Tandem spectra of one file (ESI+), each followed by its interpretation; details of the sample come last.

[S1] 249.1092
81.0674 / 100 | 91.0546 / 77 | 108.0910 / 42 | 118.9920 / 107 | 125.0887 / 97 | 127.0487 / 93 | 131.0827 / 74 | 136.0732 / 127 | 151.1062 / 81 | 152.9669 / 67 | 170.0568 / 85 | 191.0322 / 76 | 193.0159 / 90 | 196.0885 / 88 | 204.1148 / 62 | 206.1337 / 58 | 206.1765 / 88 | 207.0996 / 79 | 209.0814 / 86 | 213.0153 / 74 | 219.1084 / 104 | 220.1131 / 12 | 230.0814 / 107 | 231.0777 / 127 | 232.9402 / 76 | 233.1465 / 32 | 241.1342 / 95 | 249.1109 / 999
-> Best ion formula, uncertain: C12H18NaO4+. A better scan would help confirm this. It comes off at 314 s.

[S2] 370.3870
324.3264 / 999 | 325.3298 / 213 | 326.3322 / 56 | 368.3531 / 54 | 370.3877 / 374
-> Likely Stearamidopropyl dimethylamine, CCCCCCCCCCCCCCCCCC(=O)NCCCN(C)C or a close isomer (C23H48N2O, [M+H]+). Likely class: Fatty Acyls. What was isolated is the M+1 isotope of that ion. Confidence 0.74. It comes off at 392 s.

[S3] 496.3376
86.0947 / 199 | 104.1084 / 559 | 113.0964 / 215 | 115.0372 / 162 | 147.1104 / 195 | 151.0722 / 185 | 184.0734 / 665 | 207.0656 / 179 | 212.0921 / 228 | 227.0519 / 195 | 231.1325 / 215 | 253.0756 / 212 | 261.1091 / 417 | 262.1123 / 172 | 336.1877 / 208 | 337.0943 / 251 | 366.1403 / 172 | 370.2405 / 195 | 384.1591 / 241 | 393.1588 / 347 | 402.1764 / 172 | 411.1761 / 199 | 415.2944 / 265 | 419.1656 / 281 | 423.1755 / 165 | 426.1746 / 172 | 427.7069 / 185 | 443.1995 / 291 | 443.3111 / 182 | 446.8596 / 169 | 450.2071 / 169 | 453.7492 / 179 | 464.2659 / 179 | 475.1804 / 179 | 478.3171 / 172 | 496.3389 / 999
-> Best ion formula, uncertain: C24H51NO7P+. A better scan would help confirm this. Much of the strong signal is not assigned to this ion. It comes off at 359 s.

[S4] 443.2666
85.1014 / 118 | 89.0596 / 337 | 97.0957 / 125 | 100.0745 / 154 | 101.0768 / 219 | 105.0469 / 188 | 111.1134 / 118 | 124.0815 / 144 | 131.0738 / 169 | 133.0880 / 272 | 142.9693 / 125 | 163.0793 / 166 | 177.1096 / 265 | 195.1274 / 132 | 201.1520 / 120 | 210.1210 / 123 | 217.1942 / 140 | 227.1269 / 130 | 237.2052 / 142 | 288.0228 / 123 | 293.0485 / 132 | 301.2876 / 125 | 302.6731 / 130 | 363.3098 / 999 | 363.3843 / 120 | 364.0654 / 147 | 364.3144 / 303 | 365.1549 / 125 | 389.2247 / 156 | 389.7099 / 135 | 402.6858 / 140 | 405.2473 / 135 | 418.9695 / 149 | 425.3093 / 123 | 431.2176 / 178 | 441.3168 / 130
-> Composition C20H43O8S+; not identified further. A better scan would help confirm this. Much of the strong signal is not assigned to this ion. It comes off at 367 s.

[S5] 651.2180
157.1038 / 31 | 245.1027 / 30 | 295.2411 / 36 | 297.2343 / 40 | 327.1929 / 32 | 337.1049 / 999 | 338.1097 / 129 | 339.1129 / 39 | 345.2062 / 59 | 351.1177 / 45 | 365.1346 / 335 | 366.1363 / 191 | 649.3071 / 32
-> Tentatively Diethylene glycol dibenzoate, O=C(OCCOCCOC(=O)c1ccccc1)c1ccccc1 (C18H18O5, [2M+Na]+). Another ion of the same compound would help confirm this. Confidence 0.65. It comes off at 356 s.
Peak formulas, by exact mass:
- 365.1346 = C20H22NaO5+

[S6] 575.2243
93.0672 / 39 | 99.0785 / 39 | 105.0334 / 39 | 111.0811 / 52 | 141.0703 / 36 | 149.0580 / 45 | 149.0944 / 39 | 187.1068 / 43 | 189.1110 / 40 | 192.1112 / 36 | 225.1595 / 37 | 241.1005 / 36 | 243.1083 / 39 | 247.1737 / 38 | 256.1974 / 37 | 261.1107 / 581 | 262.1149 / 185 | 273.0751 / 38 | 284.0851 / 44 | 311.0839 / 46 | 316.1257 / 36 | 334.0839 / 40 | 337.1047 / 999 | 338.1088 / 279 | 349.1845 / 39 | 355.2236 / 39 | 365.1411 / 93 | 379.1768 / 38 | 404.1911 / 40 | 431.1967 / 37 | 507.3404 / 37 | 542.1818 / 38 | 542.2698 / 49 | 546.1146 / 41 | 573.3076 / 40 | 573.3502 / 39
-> Best ion formula, uncertain: C31H36NaO9+. Confidence 0.60. It comes off at 339 s.
Peak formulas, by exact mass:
- 365.1411 = C22H21O5+
- 149.0580 = C7H10NaO2+
- 111.0811 = C7H11O+

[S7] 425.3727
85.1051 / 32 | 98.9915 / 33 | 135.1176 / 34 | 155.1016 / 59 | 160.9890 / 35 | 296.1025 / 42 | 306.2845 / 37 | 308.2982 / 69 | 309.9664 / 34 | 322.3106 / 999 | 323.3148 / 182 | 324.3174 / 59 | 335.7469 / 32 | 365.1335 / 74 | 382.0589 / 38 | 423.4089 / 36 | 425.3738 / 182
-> Tentatively CCCCCCCCC=CCCCCCCCC(=O)NCCC[N+](C)(C)CC(=O)[O-] or a related isomer (C25H48N2O3, [M+H]+). A better scan would help confirm this. Confidence 0.63. It comes off at 368 s.
Peak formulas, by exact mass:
- 425.3738 = precursor
- 322.3106 = C21H40NO+ loss of C4H9NO2
Structure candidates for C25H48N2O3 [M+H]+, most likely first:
- CCCCCCCCC=CCCCCCCCC(=O)NCCC[N+](C)(C)CC(=O)[O-] (0.63)
- not listed (0.37)

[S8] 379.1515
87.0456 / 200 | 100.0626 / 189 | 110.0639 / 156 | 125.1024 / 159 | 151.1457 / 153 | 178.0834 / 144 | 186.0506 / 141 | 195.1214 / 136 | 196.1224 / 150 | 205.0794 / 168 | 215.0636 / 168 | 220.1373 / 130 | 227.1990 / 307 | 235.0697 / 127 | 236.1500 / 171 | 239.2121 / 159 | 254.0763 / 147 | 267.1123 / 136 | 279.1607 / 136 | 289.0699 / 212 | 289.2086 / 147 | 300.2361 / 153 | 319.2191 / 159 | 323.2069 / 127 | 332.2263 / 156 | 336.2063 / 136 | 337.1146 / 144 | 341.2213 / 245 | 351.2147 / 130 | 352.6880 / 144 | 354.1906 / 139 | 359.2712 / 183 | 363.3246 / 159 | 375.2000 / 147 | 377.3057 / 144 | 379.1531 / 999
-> Composition C21H24NaO5+; not identified further. Another ion of the same compound would help confirm this. Much of the strong signal is not assigned to this ion. It comes off at 391 s.

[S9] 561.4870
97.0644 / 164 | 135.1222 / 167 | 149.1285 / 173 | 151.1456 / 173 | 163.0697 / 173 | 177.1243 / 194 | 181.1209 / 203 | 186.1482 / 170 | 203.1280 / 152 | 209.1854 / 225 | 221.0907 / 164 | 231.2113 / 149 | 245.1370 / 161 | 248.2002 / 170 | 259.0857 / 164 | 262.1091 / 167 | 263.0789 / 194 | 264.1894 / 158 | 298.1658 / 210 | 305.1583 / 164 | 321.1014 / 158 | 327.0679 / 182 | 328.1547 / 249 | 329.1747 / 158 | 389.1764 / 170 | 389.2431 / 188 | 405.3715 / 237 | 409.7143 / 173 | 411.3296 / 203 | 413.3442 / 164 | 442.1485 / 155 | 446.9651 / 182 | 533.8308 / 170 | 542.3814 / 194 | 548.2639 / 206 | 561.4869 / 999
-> Best ion formula, uncertain: C36H65O4+. Another ion of the same compound would help confirm this. Much of the strong signal is not assigned to this ion. It comes off at 381 s.

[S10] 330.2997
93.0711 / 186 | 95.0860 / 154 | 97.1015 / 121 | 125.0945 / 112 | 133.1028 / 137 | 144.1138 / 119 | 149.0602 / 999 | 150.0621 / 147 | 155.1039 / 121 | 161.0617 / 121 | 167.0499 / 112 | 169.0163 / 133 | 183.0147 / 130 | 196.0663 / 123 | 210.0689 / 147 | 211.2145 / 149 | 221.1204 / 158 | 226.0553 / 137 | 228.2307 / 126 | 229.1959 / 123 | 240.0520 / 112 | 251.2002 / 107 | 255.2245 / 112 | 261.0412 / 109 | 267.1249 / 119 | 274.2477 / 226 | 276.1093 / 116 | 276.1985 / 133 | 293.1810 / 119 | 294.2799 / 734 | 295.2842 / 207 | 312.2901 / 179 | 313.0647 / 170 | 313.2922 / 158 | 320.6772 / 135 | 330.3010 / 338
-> Best ion formula, uncertain: C19H40NO3+. It comes off at 313 s.

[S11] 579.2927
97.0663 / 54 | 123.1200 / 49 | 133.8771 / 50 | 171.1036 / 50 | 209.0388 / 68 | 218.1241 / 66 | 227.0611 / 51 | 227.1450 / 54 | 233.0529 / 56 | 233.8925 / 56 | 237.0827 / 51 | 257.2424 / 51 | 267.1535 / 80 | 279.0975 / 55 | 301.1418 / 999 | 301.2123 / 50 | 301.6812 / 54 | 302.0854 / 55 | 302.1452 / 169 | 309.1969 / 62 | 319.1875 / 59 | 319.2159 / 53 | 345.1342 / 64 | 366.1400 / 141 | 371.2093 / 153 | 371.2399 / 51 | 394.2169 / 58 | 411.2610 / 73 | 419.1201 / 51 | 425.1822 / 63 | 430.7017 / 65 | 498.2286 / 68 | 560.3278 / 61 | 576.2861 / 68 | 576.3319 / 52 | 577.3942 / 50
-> Ion C32H44NaO8+, likely [2M+Na]+ of C16H22O4; structure open. Likely class: Benzene and substituted derivatives. Another ion of the same compound would help confirm this. Confidence 0.80. It comes off at 387 s.
Peak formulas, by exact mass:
- 371.2093 = C19H31O7+
- 319.1875 = C17H28NaO4+
- 301.2123 = C18H30NaO2+
- 279.0975 = C16H16NaO3+
- 227.1450 = C16H19O+
- 97.0663 = C6H9O+

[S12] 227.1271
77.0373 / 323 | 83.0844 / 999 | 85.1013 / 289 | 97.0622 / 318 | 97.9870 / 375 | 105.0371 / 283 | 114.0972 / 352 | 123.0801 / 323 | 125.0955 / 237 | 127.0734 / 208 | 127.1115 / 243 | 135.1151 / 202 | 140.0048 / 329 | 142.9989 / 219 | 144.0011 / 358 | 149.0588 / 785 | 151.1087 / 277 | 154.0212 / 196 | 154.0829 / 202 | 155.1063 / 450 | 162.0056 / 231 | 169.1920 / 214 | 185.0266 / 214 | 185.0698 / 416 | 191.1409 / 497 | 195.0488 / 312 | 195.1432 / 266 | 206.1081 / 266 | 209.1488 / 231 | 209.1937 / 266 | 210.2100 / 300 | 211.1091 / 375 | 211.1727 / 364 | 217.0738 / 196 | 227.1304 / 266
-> Best ion formula, uncertain: C12H19O4+. A better scan would help confirm this. Much of the strong signal is not assigned to this ion. It comes off at 316 s.

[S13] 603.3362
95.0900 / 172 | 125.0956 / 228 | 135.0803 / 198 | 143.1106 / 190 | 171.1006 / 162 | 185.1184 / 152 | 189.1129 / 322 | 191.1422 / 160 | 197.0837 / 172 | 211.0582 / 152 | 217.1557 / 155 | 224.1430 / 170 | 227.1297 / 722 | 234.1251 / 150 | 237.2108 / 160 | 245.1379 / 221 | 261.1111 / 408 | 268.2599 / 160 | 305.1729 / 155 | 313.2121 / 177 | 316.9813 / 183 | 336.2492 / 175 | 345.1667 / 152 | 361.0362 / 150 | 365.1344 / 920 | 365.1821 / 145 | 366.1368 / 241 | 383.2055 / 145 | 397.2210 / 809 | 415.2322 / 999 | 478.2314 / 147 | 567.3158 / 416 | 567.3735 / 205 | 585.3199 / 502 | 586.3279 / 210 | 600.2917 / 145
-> Best ion formula, uncertain: C30H51O12+. It comes off at 324 s.
Peak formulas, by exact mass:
- 567.3158 = C30H47O10+ loss of 2 H2O
- 415.2322 = C21H35O8+ loss of C9H16O4
- 397.2210 = C21H33O7+
- 383.2055 = C20H31O7+
- 365.1821 = C16H29O9+
- 305.1729 = C18H25O4+
- 261.1111 = C15H17O4+
- 245.1379 = C12H21O5+
- 227.1297 = C12H19O4+
- 191.1422 = C13H19O+
- 189.1129 = C9H17O4+
- 185.1184 = C10H17O3+
- 171.1006 = C9H15O3+
- 135.0803 = C9H11O+
- 125.0956 = C8H13O+

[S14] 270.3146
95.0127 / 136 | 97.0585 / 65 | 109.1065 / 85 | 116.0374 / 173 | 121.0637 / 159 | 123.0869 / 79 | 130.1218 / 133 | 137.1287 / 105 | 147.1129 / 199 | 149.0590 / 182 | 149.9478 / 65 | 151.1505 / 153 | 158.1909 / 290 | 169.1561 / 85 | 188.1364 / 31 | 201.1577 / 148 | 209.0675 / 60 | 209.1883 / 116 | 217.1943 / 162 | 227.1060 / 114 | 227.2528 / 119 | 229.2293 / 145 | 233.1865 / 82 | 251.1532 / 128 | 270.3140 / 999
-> Best ion formula, uncertain: C18H40N+. A better scan would help confirm this. Much of the strong signal is not assigned to this ion. It comes off at 342 s.

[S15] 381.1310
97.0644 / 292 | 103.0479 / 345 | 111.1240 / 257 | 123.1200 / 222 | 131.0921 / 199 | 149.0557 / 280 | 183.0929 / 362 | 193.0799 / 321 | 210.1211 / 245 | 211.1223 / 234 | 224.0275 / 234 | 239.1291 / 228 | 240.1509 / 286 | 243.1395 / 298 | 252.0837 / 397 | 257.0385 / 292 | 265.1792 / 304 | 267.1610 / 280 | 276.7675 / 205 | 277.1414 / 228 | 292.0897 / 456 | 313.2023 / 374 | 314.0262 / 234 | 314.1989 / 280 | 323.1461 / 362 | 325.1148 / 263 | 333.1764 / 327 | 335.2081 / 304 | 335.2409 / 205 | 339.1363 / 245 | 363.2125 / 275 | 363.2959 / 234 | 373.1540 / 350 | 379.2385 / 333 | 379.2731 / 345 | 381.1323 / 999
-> Best ion formula, uncertain: C20H22NaO6+. Another ion of the same compound would help confirm this. Much of the strong signal is not assigned to this ion. It comes off at 340 s.

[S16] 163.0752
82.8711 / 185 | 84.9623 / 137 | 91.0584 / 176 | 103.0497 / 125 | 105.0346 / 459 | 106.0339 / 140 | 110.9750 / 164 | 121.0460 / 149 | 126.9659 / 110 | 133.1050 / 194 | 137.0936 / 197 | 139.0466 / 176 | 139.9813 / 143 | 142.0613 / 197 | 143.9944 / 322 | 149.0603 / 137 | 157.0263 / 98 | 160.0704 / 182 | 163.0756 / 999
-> Best ion formula, uncertain: C10H11O2+. Possibly formed in the source. Much of the strong signal is not assigned to this ion. It comes off at 316 s.

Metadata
Sample origin: Homo sapiens
Mass spectrometer: maXis (Bruker Daltonics maXis series)
Preparation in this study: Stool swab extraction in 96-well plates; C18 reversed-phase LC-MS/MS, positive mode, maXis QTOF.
Sample: material: human stool
Data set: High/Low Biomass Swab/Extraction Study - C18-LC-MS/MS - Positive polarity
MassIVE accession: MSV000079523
